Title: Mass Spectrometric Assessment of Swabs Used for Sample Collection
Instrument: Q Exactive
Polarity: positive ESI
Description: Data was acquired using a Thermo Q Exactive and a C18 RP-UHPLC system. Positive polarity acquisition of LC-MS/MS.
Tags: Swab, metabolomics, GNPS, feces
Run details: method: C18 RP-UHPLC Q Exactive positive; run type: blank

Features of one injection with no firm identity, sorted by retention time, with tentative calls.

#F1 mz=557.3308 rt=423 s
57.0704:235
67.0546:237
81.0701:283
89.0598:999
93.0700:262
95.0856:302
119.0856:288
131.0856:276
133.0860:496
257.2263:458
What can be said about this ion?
Tentative formulas, best first: C29H49O10+ (score 0.77, explains 100%). Assuming C29H49O10+: assigned ions: 257.2263 C19H29+, 119.0856 C9H11+, 95.0856 C7H11+, 93.0700 C7H9+, 89.0598 C4H9O2+, 81.0701 C6H9+, 67.0546 C5H7+, 57.0704 C4H9+.

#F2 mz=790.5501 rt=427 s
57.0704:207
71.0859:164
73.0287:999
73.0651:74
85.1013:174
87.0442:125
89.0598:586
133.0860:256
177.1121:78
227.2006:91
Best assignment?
Fragments with one fitting formula: 89.0598 C4H9O2+, 87.0442 C4H7O2+, 85.1013 C6H13+, 73.0651 C4H9O+, 73.0287 C3H5O2+, 71.0859 C5H11+, 57.0704 C4H9+. Possible markers: 89.0598 (polyethylene glycol unit).

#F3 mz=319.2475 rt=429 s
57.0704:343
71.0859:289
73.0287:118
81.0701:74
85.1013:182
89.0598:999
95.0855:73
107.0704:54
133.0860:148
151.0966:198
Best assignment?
Tentative composition C17H35O5+.
Fragment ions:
m/z 151.0966 C6H15O4+
m/z 107.0704 C4H11O3+
m/z 95.0855 C7H11+
m/z 85.1013 C6H13+
m/z 81.0701 C6H9+
m/z 73.0287 C3H5O2+
m/z 71.0859 C5H11+
m/z 57.0704 C4H9+
Ranked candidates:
2-[2-[2-[2-(2-heptoxyethoxy)ethoxy]ethoxy]ethoxy]ethanol, CCCCCCCOCCOCCOCCOCCOCCO as [M+H-H2O]+: 29%
2-[2-(2-hydroxyethoxy)ethoxy]ethyl undecanoate, CCCCCCCCCCC(=O)OCCOCCOCCO as [M+H]+: 7%
none of these: 64%

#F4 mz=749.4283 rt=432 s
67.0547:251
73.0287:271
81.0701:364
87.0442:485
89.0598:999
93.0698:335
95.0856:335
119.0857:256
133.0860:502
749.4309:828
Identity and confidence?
Fragments with one fitting formula: 119.0857 C9H11+, 95.0856 C7H11+, 93.0698 C7H9+, 89.0598 C4H9O2+, 87.0442 C4H7O2+, 81.0701 C6H9+, 73.0287 C3H5O2+, 67.0547 C5H7+. Possible markers: 89.0598 (polyethylene glycol unit). Tentative formulas, best first: C37H65O15+ (score 0.17, explains 100%).

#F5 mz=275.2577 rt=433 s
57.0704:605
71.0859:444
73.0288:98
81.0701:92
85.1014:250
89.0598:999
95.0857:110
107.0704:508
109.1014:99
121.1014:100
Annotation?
[M+H]+ of C16H34O3; probably 2-(2-dodecoxyethoxy)ethanol, CCCCCCCCCCCCOCCOCCO or a near isomer.
Fragment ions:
m/z 121.1014 C9H13+
m/z 109.1014 C8H13+
m/z 107.0704 C4H11O3+
m/z 95.0857 C7H11+
m/z 85.1014 C6H13+
m/z 81.0701 C6H9+
m/z 73.0288 C3H5O2+
m/z 71.0859 C5H11+
m/z 57.0704 C4H9+
Ranked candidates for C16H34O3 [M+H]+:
2-(2-dodecoxyethoxy)ethanol, CCCCCCCCCCCCOCCOCCO: 75%
none of these: 25%

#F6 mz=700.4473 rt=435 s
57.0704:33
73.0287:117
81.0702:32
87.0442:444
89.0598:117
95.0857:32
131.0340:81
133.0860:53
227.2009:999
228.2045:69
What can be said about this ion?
Tentative formulas, best first: C33H66NO14+ (score 0.61, explains 95%). If right, neutral C33H62O14, [M+NH4]+. Assuming C33H66NO14+: assigned ions: 227.2009 C14H27O2+, 131.0340 C5H7O4+, 89.0598 C4H9O2+, 87.0442 C4H7O2+, 73.0287 C3H5O2+.

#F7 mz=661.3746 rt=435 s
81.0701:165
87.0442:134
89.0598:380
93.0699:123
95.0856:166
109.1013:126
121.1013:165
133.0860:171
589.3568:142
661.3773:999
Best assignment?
Fragments with one fitting formula: 121.1013 C9H13+, 109.1013 C8H13+, 95.0856 C7H11+, 93.0699 C7H9+, 89.0598 C4H9O2+, 87.0442 C4H7O2+, 81.0701 C6H9+. Possible markers: 89.0598 (polyethylene glycol unit). Tentative formulas, best first: C28H57N2O15+ (score 0.11, explains 100%).

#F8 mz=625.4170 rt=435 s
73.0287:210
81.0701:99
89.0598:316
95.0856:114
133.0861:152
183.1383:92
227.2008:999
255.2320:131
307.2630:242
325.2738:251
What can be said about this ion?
Tentative composition C31H61O12+.
Fragment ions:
m/z 325.2738 C20H37O3+
m/z 307.2630 C20H35O2+
m/z 255.2320 C16H31O2+
m/z 227.2008 C14H27O2+
m/z 183.1383 C11H19O2+
m/z 95.0856 C7H11+
m/z 89.0598 C4H9O2+
m/z 81.0701 C6H9+
m/z 73.0287 C3H5O2+
Ranked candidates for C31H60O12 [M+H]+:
CCCCCCCCCCCC(=O)OCCOCCOCCOCCOCCOCCOCCOCCOCCC(=O)O: 32%
CCCCCCCCCCCC(=O)OCCOCCOCCOCCOCCOCCOCCOCCOCC(=O)OC: 14%
none of these: 54%

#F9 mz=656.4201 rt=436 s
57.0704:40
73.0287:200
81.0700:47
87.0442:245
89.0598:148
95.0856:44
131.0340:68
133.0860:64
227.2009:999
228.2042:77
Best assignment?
Tentative formulas, best first: C31H62NO13+ (score 0.63, explains 95%). If right, neutral C31H58O13, [M+NH4]+. Assuming C31H62NO13+: fragment formulas: 227.2009 C14H27O2+, 131.0340 C5H7O4+, 95.0856 C7H11+, 89.0598 C4H9O2+, 87.0442 C4H7O2+, 81.0700 C6H9+, 73.0287 C3H5O2+.

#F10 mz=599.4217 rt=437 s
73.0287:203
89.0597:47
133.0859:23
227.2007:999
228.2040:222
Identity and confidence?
Fragments with one fitting formula: 73.0287 C3H5O2+. Tentative formulas, best first: C37H60O4P+ (score 0.22, explains 80%).

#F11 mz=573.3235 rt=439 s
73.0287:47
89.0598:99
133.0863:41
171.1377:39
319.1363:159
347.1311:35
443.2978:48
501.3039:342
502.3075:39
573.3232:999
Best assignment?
Fragments with one fitting formula: 89.0598 C4H9O2+, 73.0287 C3H5O2+. Possible markers: 89.0598 (polyethylene glycol unit). Tentative formulas, best first: C24H49N2O13+ (score 0.21, explains 95%).

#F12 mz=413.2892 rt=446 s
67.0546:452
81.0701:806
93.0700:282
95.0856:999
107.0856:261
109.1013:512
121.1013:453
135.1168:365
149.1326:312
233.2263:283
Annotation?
Tentative composition C23H41O6+.
Fragment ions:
m/z 233.2263 C17H29+
m/z 149.1326 C11H17+
m/z 135.1168 C10H15+
m/z 121.1013 C9H13+
m/z 109.1013 C8H13+
m/z 107.0856 C8H11+
m/z 95.0856 C7H11+
m/z 93.0700 C7H9+
m/z 81.0701 C6H9+
m/z 67.0546 C5H7+
Ranked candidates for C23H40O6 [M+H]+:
2,4-diacetyloxyheptadec-16-enyl acetate, C=CCCCCCCCCCCCC(CC(COC(C)=O)OC(C)=O)OC(C)=O: 22%
none of these: 78%

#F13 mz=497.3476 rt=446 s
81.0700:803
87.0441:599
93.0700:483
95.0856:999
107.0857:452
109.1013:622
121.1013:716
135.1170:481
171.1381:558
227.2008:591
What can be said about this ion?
Tentative composition C28H49O7+. Another ion of the same compound would help confirm this.
Fragment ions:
m/z 227.2008 C14H27O2+
m/z 171.1381 C10H19O2+
m/z 135.1170 C10H15+
m/z 121.1013 C9H13+
m/z 109.1013 C8H13+
m/z 107.0857 C8H11+
m/z 95.0856 C7H11+
m/z 93.0700 C7H9+
m/z 87.0441 C4H7O2+
m/z 81.0700 C6H9+

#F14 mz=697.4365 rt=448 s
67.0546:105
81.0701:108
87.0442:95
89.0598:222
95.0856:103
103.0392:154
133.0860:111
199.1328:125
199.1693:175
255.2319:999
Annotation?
Tentative formulas, best first: C34H65O14+ (score 0.51, explains 96%). If right, neutral C34H64O14, [M+H]+. Assuming C34H65O14+: assigned ions: 255.2319 C16H31O2+, 199.1693 C12H23O2+, 199.1328 C11H19O3+, 103.0392 C4H7O3+, 95.0856 C7H11+, 89.0598 C4H9O2+, 87.0442 C4H7O2+, 81.0701 C6H9+, 67.0546 C5H7+.

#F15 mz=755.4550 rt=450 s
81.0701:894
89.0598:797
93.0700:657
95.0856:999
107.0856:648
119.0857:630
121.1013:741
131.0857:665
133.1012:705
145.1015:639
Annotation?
Fragments with one fitting formula: 145.1015 C11H13+, 121.1013 C9H13+, 119.0857 C9H11+, 107.0856 C8H11+, 95.0856 C7H11+, 93.0700 C7H9+, 89.0598 C4H9O2+, 81.0701 C6H9+. Possible markers: 89.0598 (polyethylene glycol unit). Tentative formulas, best first: C40H67O13+ (score 0.29, explains 100%).

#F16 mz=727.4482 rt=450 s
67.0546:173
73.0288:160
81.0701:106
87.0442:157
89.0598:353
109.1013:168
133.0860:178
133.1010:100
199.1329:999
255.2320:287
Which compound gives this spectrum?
Fragments with one fitting formula: 109.1013 C8H13+, 89.0598 C4H9O2+, 87.0442 C4H7O2+, 81.0701 C6H9+, 73.0288 C3H5O2+, 67.0546 C5H7+. Possible markers: 89.0598 (polyethylene glycol unit). Tentative formulas, best first: C35H67O15+ (score 0.47, explains 97%).

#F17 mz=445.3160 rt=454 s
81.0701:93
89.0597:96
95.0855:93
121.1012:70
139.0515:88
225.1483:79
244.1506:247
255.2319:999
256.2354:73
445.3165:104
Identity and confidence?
Fragments with one fitting formula: 121.1012 C9H13+, 95.0855 C7H11+, 89.0597 C4H9O2+, 81.0701 C6H9+. Tentative formulas, best first: C24H45O7+ (score 0.42, explains 79%).

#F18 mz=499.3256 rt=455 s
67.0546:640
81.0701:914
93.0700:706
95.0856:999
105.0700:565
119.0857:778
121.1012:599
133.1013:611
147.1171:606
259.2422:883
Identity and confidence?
Tentative composition C27H47O8+.
Fragment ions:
m/z 259.2422 C19H31+
m/z 147.1171 C11H15+
m/z 121.1012 C9H13+
m/z 119.0857 C9H11+
m/z 105.0700 C8H9+
m/z 95.0856 C7H11+
m/z 93.0700 C7H9+
m/z 81.0701 C6H9+
m/z 67.0546 C5H7+

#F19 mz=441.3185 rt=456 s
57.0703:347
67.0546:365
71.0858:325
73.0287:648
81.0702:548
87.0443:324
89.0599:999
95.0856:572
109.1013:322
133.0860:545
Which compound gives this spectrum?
Fragments with one fitting formula: 109.1013 C8H13+, 95.0856 C7H11+, 89.0599 C4H9O2+, 87.0443 C4H7O2+, 81.0702 C6H9+, 73.0287 C3H5O2+, 71.0858 C5H11+, 67.0546 C5H7+, 57.0703 C4H9+. Possible markers: 89.0599 (polyethylene glycol unit). Tentative formulas, best first: C25H45O6+ (score 0.40, explains 100%). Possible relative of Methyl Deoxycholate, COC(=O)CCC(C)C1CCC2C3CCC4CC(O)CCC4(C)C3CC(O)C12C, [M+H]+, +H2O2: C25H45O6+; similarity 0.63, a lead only.

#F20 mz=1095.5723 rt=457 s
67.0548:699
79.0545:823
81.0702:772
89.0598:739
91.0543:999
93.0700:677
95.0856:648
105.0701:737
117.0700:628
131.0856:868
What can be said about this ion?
Fragments with one fitting formula: 117.0700 C9H9+, 105.0701 C8H9+, 95.0856 C7H11+, 93.0700 C7H9+, 91.0543 C7H7+, 89.0598 C4H9O2+, 81.0702 C6H9+, 79.0545 C6H7+, 67.0548 C5H7+. Possible markers: 91.0543 (benzyl or tropylium), 89.0598 (polyethylene glycol unit).

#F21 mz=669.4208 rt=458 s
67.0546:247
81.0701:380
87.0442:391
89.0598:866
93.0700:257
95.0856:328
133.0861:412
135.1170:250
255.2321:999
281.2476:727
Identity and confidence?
Tentative formulas, best first: C36H61O11+ (score 0.68, explains 96%). If right, neutral C36H60O11, [M+H]+. Assuming C36H61O11+: fragments: 281.2476 C18H33O2+, 255.2321 C16H31O2+, 135.1170 C10H15+, 95.0856 C7H11+, 93.0700 C7H9+, 89.0598 C4H9O2+, 87.0442 C4H7O2+, 81.0701 C6H9+, 67.0546 C5H7+.

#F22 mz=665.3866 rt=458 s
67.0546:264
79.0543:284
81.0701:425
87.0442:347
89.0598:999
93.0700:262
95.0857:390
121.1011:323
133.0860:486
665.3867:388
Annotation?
Fragments with one fitting formula: 121.1011 C9H13+, 95.0857 C7H11+, 93.0700 C7H9+, 89.0598 C4H9O2+, 87.0442 C4H7O2+, 81.0701 C6H9+, 79.0543 C6H7+, 67.0546 C5H7+. Possible markers: 89.0598 (polyethylene glycol unit). Tentative formulas, best first: C36H57O11+ (score 0.18, explains 100%).

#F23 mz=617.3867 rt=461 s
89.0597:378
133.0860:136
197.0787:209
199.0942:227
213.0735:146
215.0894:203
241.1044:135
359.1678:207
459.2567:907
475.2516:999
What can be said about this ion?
Tentative composition C30H58NaO11+.
Fragment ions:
m/z 475.2516 C21H40NaO10+
m/z 459.2567 C21H40NaO9+
m/z 359.1678 C15H28NaO8+
m/z 241.1044 C10H18NaO5+
m/z 215.0894 C8H16NaO5+
m/z 213.0735 C8H14NaO5+
m/z 199.0942 C8H16NaO4+
m/z 197.0787 C8H14NaO4+
m/z 89.0597 C4H9O2+

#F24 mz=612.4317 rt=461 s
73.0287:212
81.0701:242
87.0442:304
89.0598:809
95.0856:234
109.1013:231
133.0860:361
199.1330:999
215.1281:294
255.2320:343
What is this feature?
Fragments with one fitting formula: 109.1013 C8H13+, 95.0856 C7H11+, 89.0598 C4H9O2+, 87.0442 C4H7O2+, 81.0701 C6H9+, 73.0287 C3H5O2+. Possible markers: 89.0598 (polyethylene glycol unit). Tentative formulas, best first: C30H62NO11+ (score 0.39, explains 100%).

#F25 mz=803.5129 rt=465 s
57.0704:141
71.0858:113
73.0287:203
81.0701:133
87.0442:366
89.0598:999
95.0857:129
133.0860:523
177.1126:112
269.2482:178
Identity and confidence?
C40H76NaO14+; most likely C40H76O14 as [M+Na]+. No structure assigned. Another ion of the same compound would help confirm this.
Fragment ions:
m/z 269.2482 C17H33O2+
m/z 95.0857 C7H11+
m/z 89.0598 C4H9O2+
m/z 87.0442 C4H7O2+
m/z 81.0701 C6H9+
m/z 73.0287 C3H5O2+
m/z 71.0858 C5H11+
m/z 57.0704 C4H9+

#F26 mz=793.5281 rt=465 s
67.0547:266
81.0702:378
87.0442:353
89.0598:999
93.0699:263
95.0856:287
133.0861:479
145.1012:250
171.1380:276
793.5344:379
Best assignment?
Fragments with one fitting formula: 145.1012 C11H13+, 95.0856 C7H11+, 93.0699 C7H9+, 89.0598 C4H9O2+, 87.0442 C4H7O2+, 81.0702 C6H9+, 67.0547 C5H7+. Possible markers: 89.0598 (polyethylene glycol unit).

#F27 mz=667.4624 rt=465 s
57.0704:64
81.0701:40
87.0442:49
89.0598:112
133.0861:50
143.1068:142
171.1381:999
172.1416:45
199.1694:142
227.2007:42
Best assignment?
[M+H]+ of C34H66O12; a weak lead is CCCCC(CC)C(=O)OCCOCCOCCOCCOCCOCCOCCOCCOCCOC(=O)C(CC)CCCC or something close to it.
Fragment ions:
m/z 227.2007 C14H27O2+
m/z 199.1694 C12H23O2+
m/z 171.1381 C10H19O2+
m/z 143.1068 C8H15O2+
m/z 89.0598 C4H9O2+
m/z 87.0442 C4H7O2+
m/z 57.0704 C4H9+

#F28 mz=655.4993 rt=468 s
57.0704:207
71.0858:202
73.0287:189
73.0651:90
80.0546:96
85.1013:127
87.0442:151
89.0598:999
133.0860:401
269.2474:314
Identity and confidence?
[M+H]+ of C34H70O11; a weak lead is CCCCCCCCCCCCCCOCCOCCOCCOCCOCCOCCOCCOCCOCCOCCO or something close to it. Likely class: Organooxygen compounds.
Fragment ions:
m/z 269.2474 C17H33O2+
m/z 89.0598 C4H9O2+
m/z 87.0442 C4H7O2+
m/z 85.1013 C6H13+
m/z 73.0651 C4H9O+
m/z 73.0287 C3H5O2+
m/z 71.0858 C5H11+
m/z 57.0704 C4H9+
Ranked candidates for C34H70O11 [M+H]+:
CCCCCCCCCCCCCCOCCOCCOCCOCCOCCOCCOCCOCCOCCOCCO: 64%
none of these: 36%

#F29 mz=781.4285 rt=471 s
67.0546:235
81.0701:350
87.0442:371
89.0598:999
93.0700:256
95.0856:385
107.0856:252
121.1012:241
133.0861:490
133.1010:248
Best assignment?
Fragments with one fitting formula: 121.1012 C9H13+, 107.0856 C8H11+, 95.0856 C7H11+, 93.0700 C7H9+, 89.0598 C4H9O2+, 87.0442 C4H7O2+, 81.0701 C6H9+, 67.0546 C5H7+. Possible markers: 89.0598 (polyethylene glycol unit).

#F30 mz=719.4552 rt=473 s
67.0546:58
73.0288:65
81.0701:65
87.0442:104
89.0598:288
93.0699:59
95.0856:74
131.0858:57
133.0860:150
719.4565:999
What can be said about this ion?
Fragments with one fitting formula: 95.0856 C7H11+, 93.0699 C7H9+, 89.0598 C4H9O2+, 87.0442 C4H7O2+, 81.0701 C6H9+, 73.0288 C3H5O2+, 67.0546 C5H7+. Possible markers: 89.0598 (polyethylene glycol unit). Tentative formulas, best first: C37H67O13+ (score 0.24, explains 100%).

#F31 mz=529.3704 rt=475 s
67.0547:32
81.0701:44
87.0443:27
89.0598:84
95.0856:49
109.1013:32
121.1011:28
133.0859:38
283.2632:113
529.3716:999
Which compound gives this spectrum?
Fragments with one fitting formula: 121.1011 C9H13+, 109.1013 C8H13+, 95.0856 C7H11+, 89.0598 C4H9O2+, 87.0443 C4H7O2+, 81.0701 C6H9+, 67.0547 C5H7+. Possible markers: 89.0598 (polyethylene glycol unit). Tentative formulas, best first: C29H53O8+ (score 0.20, explains 96%).

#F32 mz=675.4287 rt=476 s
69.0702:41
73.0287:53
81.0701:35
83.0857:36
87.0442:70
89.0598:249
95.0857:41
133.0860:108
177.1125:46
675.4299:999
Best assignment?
Fragments with one fitting formula: 95.0857 C7H11+, 89.0598 C4H9O2+, 87.0442 C4H7O2+, 83.0857 C6H11+, 81.0701 C6H9+, 73.0287 C3H5O2+, 69.0702 C5H9+. Possible markers: 89.0598 (polyethylene glycol unit). Tentative formulas, best first: C35H63O12+ (score 0.39, explains 96%).

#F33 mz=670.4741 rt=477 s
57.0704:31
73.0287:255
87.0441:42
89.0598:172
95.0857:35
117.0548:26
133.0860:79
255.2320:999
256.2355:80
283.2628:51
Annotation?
Fragments with one fitting formula: 89.0598 C4H9O2+, 73.0287 C3H5O2+. Possible markers: 89.0598 (polyethylene glycol unit). Tentative formulas, best first: C33H68NO12+ (score 0.32, explains 94%).

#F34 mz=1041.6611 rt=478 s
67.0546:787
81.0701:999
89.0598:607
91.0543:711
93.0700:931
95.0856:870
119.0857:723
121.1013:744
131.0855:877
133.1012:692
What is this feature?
Fragments with one fitting formula: 121.1013 C9H13+, 119.0857 C9H11+, 95.0856 C7H11+, 93.0700 C7H9+, 91.0543 C7H7+, 89.0598 C4H9O2+, 81.0701 C6H9+, 67.0546 C5H7+. Possible markers: 91.0543 (benzyl or tropylium), 89.0598 (polyethylene glycol unit).
